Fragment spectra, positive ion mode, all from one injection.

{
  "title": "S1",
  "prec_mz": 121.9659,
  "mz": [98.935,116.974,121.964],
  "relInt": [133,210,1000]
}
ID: Reads as inorganic or metal-containing ion. (p = 0.80). Observed at 525 s.

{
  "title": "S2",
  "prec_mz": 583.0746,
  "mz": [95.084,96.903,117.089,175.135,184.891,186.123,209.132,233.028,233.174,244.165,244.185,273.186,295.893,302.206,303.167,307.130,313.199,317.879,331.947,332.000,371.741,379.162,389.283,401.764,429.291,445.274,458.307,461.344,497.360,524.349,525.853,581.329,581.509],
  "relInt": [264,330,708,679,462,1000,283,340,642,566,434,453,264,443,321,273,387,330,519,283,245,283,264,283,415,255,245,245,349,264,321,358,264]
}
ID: Reads as inorganic or metal-containing ion. This scan alone may not settle the call. (p = 0.76). Observed at 528 s.

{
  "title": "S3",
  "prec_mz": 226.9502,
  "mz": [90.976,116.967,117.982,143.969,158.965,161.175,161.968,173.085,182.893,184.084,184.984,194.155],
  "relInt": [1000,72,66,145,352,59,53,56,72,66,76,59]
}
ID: Reads as inorganic or metal-containing ion. (p = 0.80). Observed at 532 s.

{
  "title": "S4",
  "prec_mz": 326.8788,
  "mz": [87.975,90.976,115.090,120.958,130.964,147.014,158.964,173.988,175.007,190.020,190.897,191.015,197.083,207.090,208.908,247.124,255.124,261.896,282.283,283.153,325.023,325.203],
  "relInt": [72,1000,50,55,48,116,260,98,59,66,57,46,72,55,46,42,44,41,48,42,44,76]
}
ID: Reads as inorganic or metal-containing ion. This scan alone may not settle the call. (p = 0.65). Observed at 539 s.

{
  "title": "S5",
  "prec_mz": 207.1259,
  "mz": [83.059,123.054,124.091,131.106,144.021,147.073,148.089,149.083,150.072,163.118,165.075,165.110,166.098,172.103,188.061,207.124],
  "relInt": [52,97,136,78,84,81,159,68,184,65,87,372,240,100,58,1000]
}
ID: Tentative composition C10H15N4O+. This scan alone may not settle the call. Observed at 541 s.

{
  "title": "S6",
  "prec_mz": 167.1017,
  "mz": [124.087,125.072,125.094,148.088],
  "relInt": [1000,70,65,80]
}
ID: Likely formula C8H11N3O ([M+H]+, ion C8H12N3O+). What was isolated is the M+1 isotope of that ion. (p = 0.90). Observed at 541 s.

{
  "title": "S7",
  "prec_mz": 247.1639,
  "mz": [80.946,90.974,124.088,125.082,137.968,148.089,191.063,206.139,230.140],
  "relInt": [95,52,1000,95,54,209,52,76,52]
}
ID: The ion at 124.088 would be the monomer if this is a proton-bound dimer. Formula candidates: C11H23N2O4+ (51% of fragment height). Assuming C11H23N2O4+: fragment formulas: 230.140 C11H20NO4+, 206.139 C9H20NO4+. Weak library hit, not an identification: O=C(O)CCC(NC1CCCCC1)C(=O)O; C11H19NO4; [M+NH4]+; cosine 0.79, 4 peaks. Observed at 544 s.

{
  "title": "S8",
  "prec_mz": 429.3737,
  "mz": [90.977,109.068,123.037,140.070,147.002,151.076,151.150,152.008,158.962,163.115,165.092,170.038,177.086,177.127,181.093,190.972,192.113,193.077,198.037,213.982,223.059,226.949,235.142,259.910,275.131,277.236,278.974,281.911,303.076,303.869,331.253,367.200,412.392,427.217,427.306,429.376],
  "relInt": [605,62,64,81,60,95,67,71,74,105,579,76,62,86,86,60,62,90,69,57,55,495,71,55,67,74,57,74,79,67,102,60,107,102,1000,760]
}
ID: Ion formula C29H49O2+; adduct and structure open. This scan alone may not settle the call. Observed at 545 s.

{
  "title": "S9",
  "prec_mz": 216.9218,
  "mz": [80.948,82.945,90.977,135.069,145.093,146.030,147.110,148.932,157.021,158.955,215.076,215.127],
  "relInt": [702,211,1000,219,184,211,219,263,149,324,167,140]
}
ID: Likely salt cluster ion: C2O2ClF3Na3+. This scan alone may not settle the call. (p = 0.87). Observed at 546 s.

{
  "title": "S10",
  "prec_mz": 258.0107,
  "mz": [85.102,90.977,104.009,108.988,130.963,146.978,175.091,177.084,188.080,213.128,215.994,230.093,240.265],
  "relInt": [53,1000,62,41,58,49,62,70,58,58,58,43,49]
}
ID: Reads as inorganic or metal-containing ion. This scan alone may not settle the call. (p = 0.74). Observed at 548 s.

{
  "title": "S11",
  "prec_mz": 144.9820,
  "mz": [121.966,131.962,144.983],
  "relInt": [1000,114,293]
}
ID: Reads as inorganic or metal-containing ion. (p = 0.80). Observed at 554 s.

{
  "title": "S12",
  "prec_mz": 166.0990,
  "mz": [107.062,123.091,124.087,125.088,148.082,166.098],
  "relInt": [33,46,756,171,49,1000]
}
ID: Likely formula C8H11N3O ([M+H]+, ion C8H12N3O+). This scan alone may not settle the call. (p = 0.79). Observed at 558 s.
Chance of each structure for C8H11N3O [M+H]+: N-(2,5-dimethylpyrimidin-4-yl)acetamide, CC(=O)Nc1nc(C)ncc1C (in silico) 7%; CC(=O)Nc1cnc(C)nc1C (in silico) 3%; CC(=O)Nc1nc(C)cnc1C (in silico) 3%; other 87%
Fragment ions: 123.091: C7H11N2+ (HNCO lost); 124.087: C6H10N3+ (C2H2O lost); 166.098: C8H12N3O+ precursor

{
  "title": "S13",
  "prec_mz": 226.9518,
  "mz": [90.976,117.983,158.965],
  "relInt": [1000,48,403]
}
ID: Reads as inorganic or metal-containing ion. (p = 0.80). Observed at 563 s.

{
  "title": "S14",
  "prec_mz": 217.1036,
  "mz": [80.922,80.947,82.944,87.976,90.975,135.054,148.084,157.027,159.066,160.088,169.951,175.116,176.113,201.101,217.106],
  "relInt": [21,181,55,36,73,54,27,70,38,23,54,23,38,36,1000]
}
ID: Reads as inorganic or metal-containing ion. This scan alone may not settle the call. (p = 0.72). Observed at 565 s.

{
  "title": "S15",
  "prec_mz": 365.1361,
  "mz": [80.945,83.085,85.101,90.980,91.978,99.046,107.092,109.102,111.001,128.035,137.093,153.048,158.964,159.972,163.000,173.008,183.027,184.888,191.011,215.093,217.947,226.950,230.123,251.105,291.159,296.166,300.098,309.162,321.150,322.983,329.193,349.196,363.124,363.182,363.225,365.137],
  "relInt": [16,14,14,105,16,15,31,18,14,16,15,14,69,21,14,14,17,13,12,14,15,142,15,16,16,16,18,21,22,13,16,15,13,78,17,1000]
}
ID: Tentative composition C20H22NaO5+. This scan alone may not settle the call. Observed at 568 s.

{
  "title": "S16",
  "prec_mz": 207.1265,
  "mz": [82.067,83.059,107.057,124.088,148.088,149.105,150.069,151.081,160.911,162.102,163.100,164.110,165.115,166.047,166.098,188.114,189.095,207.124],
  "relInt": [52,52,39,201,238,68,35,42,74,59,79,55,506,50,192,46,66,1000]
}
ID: Ion formula C10H15N4O+; adduct and structure open. Observed at 570 s.

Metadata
Organism: Homo sapiens
Instrument: impact
Sample: extract: ethanol-water (9:1); clinical group: healthy; method: C18 reverse phase, ESI positive, Maxis Impact HD; time: day 2; material: feces
Data set: Malawi Legume Study
